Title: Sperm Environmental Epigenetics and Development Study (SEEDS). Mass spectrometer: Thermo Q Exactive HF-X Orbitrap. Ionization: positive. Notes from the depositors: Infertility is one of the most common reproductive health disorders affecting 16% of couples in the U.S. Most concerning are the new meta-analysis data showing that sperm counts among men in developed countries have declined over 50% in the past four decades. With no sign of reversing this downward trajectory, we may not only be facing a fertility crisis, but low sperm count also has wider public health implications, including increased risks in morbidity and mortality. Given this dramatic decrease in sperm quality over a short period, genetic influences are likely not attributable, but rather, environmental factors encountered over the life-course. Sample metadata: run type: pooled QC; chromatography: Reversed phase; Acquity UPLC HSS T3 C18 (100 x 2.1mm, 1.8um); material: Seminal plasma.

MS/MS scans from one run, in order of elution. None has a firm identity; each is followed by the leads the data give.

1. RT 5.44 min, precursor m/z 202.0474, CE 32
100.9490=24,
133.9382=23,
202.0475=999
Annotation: The ion is C9H9NNaO3+. Another ion of the same compound would help confirm this.

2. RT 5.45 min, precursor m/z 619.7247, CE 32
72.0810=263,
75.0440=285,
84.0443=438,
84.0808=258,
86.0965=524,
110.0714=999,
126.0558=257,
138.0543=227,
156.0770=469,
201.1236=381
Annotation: Fragments with one fitting formula: 156.0770 C6H10N3O2+, 110.0714 C5H8N3+, 86.0965 C5H12N+, 84.0808 C5H10N+, 84.0443 C4H6NO+, 75.0440 C3H7O2+, 72.0810 C4H10N+. Often a marker: 110.0714 (histidine immonium), 86.0965 (leucine or isoleucine immonium), 84.0808 (lysine or pipecolate immonium); isomers are possible. Formula: undetermined. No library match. The spectrum may be mixed.

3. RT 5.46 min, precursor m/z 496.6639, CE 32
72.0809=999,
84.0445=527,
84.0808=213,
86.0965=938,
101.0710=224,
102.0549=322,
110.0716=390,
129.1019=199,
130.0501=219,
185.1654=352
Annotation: Fragments with one fitting formula: 130.0501 C5H8NO3+, 110.0716 C5H8N3+, 102.0549 C4H8NO2+, 101.0710 C4H9N2O+, 86.0965 C5H12N+, 84.0808 C5H10N+, 84.0445 C4H6NO+, 72.0809 C4H10N+. Often a marker: 110.0716 (histidine immonium), 86.0965 (leucine or isoleucine immonium), 84.0808 (lysine or pipecolate immonium); isomers are possible. Formula: undetermined. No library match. The spectrum may be mixed.

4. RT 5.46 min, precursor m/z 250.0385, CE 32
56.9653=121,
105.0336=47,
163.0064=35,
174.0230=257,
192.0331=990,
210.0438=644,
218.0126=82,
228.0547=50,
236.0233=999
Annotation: Reads as calcium adduct ion (CaC10H12NO4+). Confidence 0.83.

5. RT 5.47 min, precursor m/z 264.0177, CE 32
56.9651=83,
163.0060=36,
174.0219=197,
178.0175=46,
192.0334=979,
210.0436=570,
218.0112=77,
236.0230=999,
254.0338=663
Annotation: Reads as calcium adduct ion (CaC10H10NO5+). Confidence 0.86.

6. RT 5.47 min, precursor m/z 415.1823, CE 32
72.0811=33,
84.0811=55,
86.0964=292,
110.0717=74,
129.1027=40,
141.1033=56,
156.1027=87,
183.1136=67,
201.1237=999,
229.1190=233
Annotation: Ion formula probably C17H27N4O8+. Confidence 0.60.
Peaks:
  84.0811 = C5H10N+
  86.0964 = C5H12N+
  110.0717 = C5H8N3+
  141.1033 = C7H13N2O+
  156.1027 = C8H14NO2+
  183.1136 = C9H15N2O2+
  201.1237 = C9H17N2O3+
  229.1190 = C10H17N2O4+
Candidates, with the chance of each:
  CC(C)CC1NC(=O)C(CC(=O)O)NC(=O)C(C)NC(=O)C(CC(=O)O)NC1=O as [M+H]+ (in silico): 0.05
  CC(C)CC(NC(=O)C(N)CC(=O)O)C(=O)NC(CC(=O)O)C(=O)NC(C)C(=O)O as [M+H-H2O]+ (in silico): 0.03
  CC(C)CC1NC(=O)C(CC(=O)O)NC(=O)C(CC(=O)O)NC(=O)C(C)NC1=O as [M+H]+ (in silico): 0.03
  none of these: 0.89

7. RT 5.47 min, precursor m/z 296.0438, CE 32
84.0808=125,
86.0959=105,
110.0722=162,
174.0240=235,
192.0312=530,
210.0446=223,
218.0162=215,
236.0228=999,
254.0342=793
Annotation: Neutral losses: C2H2O to 254.0342, C2H4O2 to 236.0228, C3H2O3 to 210.0446. Fragments with one fitting formula: 86.0959 C5H12N+, 84.0808 C5H10N+. Formula: undetermined. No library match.

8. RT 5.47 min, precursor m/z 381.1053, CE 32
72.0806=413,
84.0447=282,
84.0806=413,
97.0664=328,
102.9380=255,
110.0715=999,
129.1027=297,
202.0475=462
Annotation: Ion formula probably C18H18N2NaO6+. This scan alone may not settle the call. Confidence 0.85.
Peaks:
  72.0806 = C4H10N+
  84.0447 = C4H6NO+
  84.0806 = C5H10N+
  129.1027 = C6H13N2O+
  202.0475 = C9H9NNaO3+
Candidates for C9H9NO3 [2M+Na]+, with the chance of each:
  4-Acetamidobenzoic acid, CC(=O)Nc1ccc(C(=O)O)cc1: 0.30
  none of these: 0.70

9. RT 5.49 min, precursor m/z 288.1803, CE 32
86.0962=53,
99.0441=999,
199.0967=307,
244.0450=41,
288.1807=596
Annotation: Ion formula probably C14H26NO5+. Confidence 0.74.
Peaks:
  86.0962 = C5H12N+
  99.0441 = C5H7O2+
  199.0967 = C10H15O4+
  288.1807 = precursor

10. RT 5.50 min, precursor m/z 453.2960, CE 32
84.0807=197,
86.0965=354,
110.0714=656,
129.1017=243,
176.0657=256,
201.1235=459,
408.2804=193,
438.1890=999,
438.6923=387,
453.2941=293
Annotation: Fragments with one fitting formula: 110.0714 C5H8N3+, 86.0965 C5H12N+, 84.0807 C5H10N+. Often a marker: 110.0714 (histidine immonium), 86.0965 (leucine or isoleucine immonium), 84.0807 (lysine or pipecolate immonium); isomers are possible. Formula: undetermined. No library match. The spectrum may be mixed.

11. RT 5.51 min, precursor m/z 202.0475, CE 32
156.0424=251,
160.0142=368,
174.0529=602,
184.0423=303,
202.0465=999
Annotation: Ion formula probably C9H9NNaO3+. Confidence 0.79.
Peaks:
  156.0424 = C8H7NNaO+
  160.0142 = C7H5NaO3+•
  174.0529 = C8H9NNaO2+
  202.0465 = precursor

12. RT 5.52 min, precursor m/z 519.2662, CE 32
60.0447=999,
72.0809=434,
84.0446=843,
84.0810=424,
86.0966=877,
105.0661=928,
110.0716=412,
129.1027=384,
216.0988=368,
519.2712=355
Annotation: Fragments with one fitting formula: 129.1027 C6H13N2O+, 110.0716 C5H8N3+, 105.0661 C3H9N2O2+, 86.0966 C5H12N+, 84.0810 C5H10N+, 84.0446 C4H6NO+, 72.0809 C4H10N+, 60.0447 C2H6NO+. Often a marker: 110.0716 (histidine immonium), 86.0966 (leucine or isoleucine immonium), 84.0810 (lysine or pipecolate immonium); isomers are possible. Formula: undetermined. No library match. The spectrum may be mixed.

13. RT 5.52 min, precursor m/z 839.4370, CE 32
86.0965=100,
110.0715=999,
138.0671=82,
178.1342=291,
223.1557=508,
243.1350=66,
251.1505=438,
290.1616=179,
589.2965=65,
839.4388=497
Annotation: Likely formula C35H58N12O12 ([M+H]+, ion C35H59N12O12+). Confidence 0.81.
Peaks:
  86.0965 = C5H12N+
  110.0715 = C5H8N3+
  138.0671 = C6H8N3O+
  178.1342 = C10H16N3+
  223.1557 = C11H19N4O+
  251.1505 = C12H19N4O2+
  290.1616 = C14H20N5O2+
  839.4388 = precursor

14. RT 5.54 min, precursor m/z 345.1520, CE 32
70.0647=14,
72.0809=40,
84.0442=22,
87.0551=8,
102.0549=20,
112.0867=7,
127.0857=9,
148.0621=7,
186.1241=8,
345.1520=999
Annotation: Ranked ion formulas (unconfirmed): C12H21N6O6+ (score 0.63, explains 100%). Top candidate: [M+H]+ of C12H20N6O6. If C12H21N6O6+: assigned ions: 186.1241 C8H16N3O2+, 148.0621 C6H6N5+, 112.0867 C5H10N3+, 102.0549 C4H8NO2+, 87.0551 C3H7N2O+, 84.0442 C4H6NO+, 72.0809 C4H10N+, 70.0647 C4H8N+. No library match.

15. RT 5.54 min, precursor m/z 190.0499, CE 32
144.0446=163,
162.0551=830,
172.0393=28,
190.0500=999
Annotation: [M+H]+ of C10H7NO3, probably Kynurenic acid, O=C(O)c1cc(=O)c2ccccc2[nH]1. Confidence 0.78.
Peaks:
  144.0446 = C9H6NO+
  162.0551 = C9H8NO2+
  190.0500 = precursor
Candidates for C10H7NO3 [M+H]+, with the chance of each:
  Kynurenic acid, O=C(O)c1cc(=O)c2ccccc2[nH]1: 0.78
  8-hydroxy-2-quinolinecarboxylic acid, O=C(O)c1ccc2cccc(O)c2n1: 0.05
  none of these: 0.17

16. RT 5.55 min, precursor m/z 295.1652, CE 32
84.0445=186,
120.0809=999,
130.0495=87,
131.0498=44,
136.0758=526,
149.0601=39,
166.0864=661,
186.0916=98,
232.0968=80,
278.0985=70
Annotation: Likely H-Tyr-Leu-OH, CC(C)CC(NC(=O)C(N)Cc1ccc(O)cc1)C(=O)O or a close isomer (C15H22N2O4, [M+H]+). Confidence 0.84.
Peaks:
  84.0445 = C4H6NO+
  120.0809 = C8H10N+
  130.0495 = C5H8NO3+
  131.0498 = C9H7O+
  136.0758 = C8H10NO+
  166.0864 = C9H12NO2+
  186.0916 = C12H12NO+
  232.0968 = C13H14NO3+
Candidates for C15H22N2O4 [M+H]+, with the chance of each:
  H-Tyr-Ile-OH, CCC(C)C(NC(=O)C(N)Cc1ccc(O)cc1)C(=O)O: 0.14
  H-Tyr-Leu-OH, CC(C)CC(NC(=O)C(N)Cc1ccc(O)cc1)C(=O)O: 0.13
  none of these: 0.73

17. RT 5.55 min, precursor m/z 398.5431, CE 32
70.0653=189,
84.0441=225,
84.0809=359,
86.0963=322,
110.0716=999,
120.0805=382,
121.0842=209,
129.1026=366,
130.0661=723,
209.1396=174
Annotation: Fragments with one fitting formula: 129.1026 C6H13N2O+, 120.0805 C8H10N+, 110.0716 C5H8N3+, 86.0963 C5H12N+, 84.0809 C5H10N+, 84.0441 C4H6NO+, 70.0653 C4H8N+. Often a marker: 120.0805 (phenylalanine immonium), 110.0716 (histidine immonium), 86.0963 (leucine or isoleucine immonium); isomers are possible. Formula: undetermined. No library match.

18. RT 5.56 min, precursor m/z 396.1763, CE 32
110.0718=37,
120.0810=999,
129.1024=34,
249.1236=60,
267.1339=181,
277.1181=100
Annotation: [M+H]+ of C18H25N3O7; a weak lead is Phe-Glu-Thr, CC(O)C(NC(=O)C(CCC(=O)O)NC(=O)C(N)Cc1ccccc1)C(=O)O or something close to it. Confidence 0.51.
Peaks:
  120.0810 = C8H10N+
  249.1236 = C13H17N2O3+
  267.1339 = C13H19N2O4+
  277.1181 = C14H17N2O4+

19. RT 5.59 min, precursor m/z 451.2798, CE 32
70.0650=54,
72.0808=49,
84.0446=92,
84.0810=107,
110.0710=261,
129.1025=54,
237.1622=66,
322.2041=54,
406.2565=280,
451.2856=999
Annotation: Fragments with one fitting formula: 129.1025 C6H13N2O+, 110.0710 C5H8N3+, 84.0810 C5H10N+, 84.0446 C4H6NO+, 72.0808 C4H10N+, 70.0650 C4H8N+. Often a marker: 110.0710 (histidine immonium), 84.0810 (lysine or pipecolate immonium), 84.0446 (glutamate or glutamine fragment); isomers are possible. Formula: undetermined. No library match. The spectrum may be mixed.

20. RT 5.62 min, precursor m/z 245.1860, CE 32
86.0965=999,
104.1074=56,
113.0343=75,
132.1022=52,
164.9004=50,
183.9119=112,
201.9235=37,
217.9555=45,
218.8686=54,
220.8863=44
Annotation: Likely formula C12H24N2O3 ([M+H]+, ion C12H25N2O3+). Likely class: Carboxylic acids and derivatives. This scan alone may not settle the call. Confidence 0.81.
Peaks:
  86.0965 = C5H12N+
  104.1074 = C5H14NO+
  113.0343 = C4H5N2O2+
  132.1022 = C6H14NO2+
Candidates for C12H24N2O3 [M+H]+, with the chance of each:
  Leucylleucine, CC(C)CC(N)C(=O)NC(CC(C)C)C(=O)O: 0.25
  H-Leu-Ile-OH, CCC(C)C(NC(=O)C(N)CC(C)C)C(=O)O: 0.06
  none of these: 0.69

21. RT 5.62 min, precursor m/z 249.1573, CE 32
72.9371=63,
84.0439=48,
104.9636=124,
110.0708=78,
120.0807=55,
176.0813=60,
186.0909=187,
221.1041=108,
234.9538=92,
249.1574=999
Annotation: Fragments with one fitting formula: 84.0439 C4H6NO+. Often a marker: 84.0439 (glutamate or glutamine fragment); isomers are possible. Formula: undetermined. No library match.

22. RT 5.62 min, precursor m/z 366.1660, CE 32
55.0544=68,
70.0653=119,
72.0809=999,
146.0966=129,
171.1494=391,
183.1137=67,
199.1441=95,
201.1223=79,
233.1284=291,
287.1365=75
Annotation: Likely formula C17H23N3O6 ([M+H]+, ion C17H24N3O6+). This scan alone may not settle the call. Confidence 0.88.
Peaks:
  55.0544 = C4H7+
  70.0653 = C4H8N+
  72.0809 = C4H10N+
  146.0966 = C10H12N+
  171.1494 = C9H19N2O+
  183.1137 = C9H15N2O2+
  199.1441 = C10H19N2O2+
  233.1284 = C13H17N2O2+

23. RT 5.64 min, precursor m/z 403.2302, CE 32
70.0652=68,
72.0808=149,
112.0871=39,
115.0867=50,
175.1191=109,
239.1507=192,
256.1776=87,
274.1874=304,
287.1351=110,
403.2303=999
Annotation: [M+H]+ of C16H30N6O6; a weak lead is Val-Arg-Glu, CC(C)C(N)C(=O)NC(CCCN=C(N)N)C(=O)NC(CCC(=O)O)C(=O)O or something close to it. Confidence 0.52.
Peaks:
  70.0652 = C4H8N+
  72.0808 = C4H10N+
  112.0871 = C5H10N3+
  115.0867 = C5H11N2O+
  175.1191 = C6H15N4O2+
  239.1507 = C11H19N4O2+
  256.1776 = C11H22N5O2+
  274.1874 = C11H24N5O3+
  287.1351 = C11H19N4O5+
  403.2303 = precursor
Candidates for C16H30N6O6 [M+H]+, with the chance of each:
  Val-Arg-Glu, CC(C)C(N)C(=O)NC(CCCN=C(N)N)C(=O)NC(CCC(=O)O)C(=O)O: 0.22
  none of these: 0.78

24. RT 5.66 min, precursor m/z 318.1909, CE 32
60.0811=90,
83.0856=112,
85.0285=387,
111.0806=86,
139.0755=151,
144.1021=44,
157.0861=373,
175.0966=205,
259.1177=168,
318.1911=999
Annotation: A weak lead: CAR 8:1;O2, C15H27NO6, [M+H]+. Confidence 0.53.
Peaks:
  60.0811 = C3H10N+
  83.0856 = C6H11+
  85.0285 = C4H5O2+
  111.0806 = C7H11O+
  139.0755 = C8H11O2+
  144.1021 = C7H14NO2+
  157.0861 = C8H13O3+
  175.0966 = C8H15O4+
  259.1177 = C12H19O6+
  318.1911 = precursor

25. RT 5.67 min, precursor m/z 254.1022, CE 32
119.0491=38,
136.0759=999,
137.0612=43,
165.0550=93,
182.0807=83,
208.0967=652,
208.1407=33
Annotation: [M+H]+ of C12H15NO5, probably N-Lactoyl-tyrosine (N-Lac-Tyr), CC(O)C(=O)NC(Cc1ccc(O)cc1)C(=O)O. Confidence 0.89.
Peaks:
  136.0759 = C8H10NO+ tyrosine immonium
  165.0550 = C9H9O3+ (*C(Cc1ccc(O)cc1)C(=O)O)
  182.0807 = C9H12NO3+ (*NC(Cc1ccc(O)cc1)C(=O)O)
  208.0967 = C11H14NO3+
Candidates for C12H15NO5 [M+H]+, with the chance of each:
  N-Lactoyl-tyrosine (N-Lac-Tyr), CC(O)C(=O)NC(Cc1ccc(O)cc1)C(=O)O: 0.89
  none of these: 0.11

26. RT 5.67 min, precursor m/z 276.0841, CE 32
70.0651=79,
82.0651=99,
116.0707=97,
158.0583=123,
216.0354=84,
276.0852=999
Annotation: [M+Na]+ of C12H15NO5, probably N-Lactoyl-tyrosine (N-Lac-Tyr), CC(O)C(=O)NC(Cc1ccc(O)cc1)C(=O)O. Another ion of the same compound would help confirm this. Confidence 0.83.
Peaks:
  70.0651 = C4H8N+
  82.0651 = C5H8N+
  116.0707 = C5H10NO2+
  158.0583 = C8H9NNaO+
  276.0852 = precursor

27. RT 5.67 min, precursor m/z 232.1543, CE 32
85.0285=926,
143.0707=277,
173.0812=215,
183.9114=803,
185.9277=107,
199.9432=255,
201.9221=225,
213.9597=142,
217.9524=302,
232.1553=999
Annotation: The ion is C11H22NO4+.

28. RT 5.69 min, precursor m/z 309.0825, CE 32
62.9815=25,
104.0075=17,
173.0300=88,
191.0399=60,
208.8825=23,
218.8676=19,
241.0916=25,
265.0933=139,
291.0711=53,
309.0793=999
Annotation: Neutral losses: H2O to 291.0711, CO2 to 265.0933. Formula: undetermined. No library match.

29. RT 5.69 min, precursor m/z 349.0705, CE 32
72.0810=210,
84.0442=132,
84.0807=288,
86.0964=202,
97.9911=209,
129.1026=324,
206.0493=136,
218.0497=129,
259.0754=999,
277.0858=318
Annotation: Fragments with one fitting formula: 129.1026 C6H13N2O+, 86.0964 C5H12N+, 84.0807 C5H10N+, 84.0442 C4H6NO+, 72.0810 C4H10N+. Often a marker: 86.0964 (leucine or isoleucine immonium), 84.0807 (lysine or pipecolate immonium); isomers are possible. Formula: undetermined. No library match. The spectrum may be mixed.

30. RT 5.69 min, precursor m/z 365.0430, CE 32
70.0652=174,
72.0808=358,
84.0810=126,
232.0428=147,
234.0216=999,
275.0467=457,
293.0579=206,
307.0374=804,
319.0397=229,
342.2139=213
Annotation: Fragments with one fitting formula: 84.0810 C5H10N+, 72.0808 C4H10N+, 70.0652 C4H8N+. Often a marker: 70.0652 (proline immonium); isomers are possible. Formula: undetermined. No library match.

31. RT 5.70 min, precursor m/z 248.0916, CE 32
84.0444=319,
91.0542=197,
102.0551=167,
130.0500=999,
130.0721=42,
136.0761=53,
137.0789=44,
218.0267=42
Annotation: [M+H-H2O]+ of C13H15NO5; a weak lead is N-Phenylacetylglutamic acid, O=C(O)CCC(NC(=O)Cc1ccccc1)C(=O)O or something close to it. Confidence 0.62.
Peaks:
  84.0444 = C4H6NO+
  91.0542 = C7H7+
  102.0551 = C4H8NO2+
  130.0500 = C5H8NO3+
  136.0761 = C8H10NO+
Candidates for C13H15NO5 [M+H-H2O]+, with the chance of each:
  N-Phenylacetylglutamic acid, O=C(O)CCC(NC(=O)Cc1ccccc1)C(=O)O: 0.44
  none of these: 0.56

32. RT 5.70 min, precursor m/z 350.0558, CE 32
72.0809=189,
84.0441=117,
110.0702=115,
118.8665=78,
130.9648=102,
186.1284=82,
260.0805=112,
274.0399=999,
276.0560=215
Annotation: Neutral losses: C2H2O3 to 276.0560. Fragments with one fitting formula: 84.0441 C4H6NO+, 72.0809 C4H10N+. Formula: undetermined. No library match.

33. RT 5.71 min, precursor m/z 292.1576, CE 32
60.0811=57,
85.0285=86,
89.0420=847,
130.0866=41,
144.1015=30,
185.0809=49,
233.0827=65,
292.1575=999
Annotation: Ion formula probably C13H26NO4S+. This scan alone may not settle the call. Confidence 0.74.
Peaks:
  60.0811 = C3H10N+
  85.0285 = C4H5O2+
  89.0420 = C4H9S+
  130.0866 = C6H12NO2+
  185.0809 = C9H13O4+
  292.1575 = precursor

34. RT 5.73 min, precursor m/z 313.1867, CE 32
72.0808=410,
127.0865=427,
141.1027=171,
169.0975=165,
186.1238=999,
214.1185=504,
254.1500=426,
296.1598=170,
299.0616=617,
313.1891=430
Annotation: Neutral losses: NH3 to 296.1598. Fragments with one fitting formula: 169.0975 C8H13N2O2+, 141.1027 C7H13N2O+, 127.0865 C6H11N2O+, 72.0808 C4H10N+. Formula: undetermined. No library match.
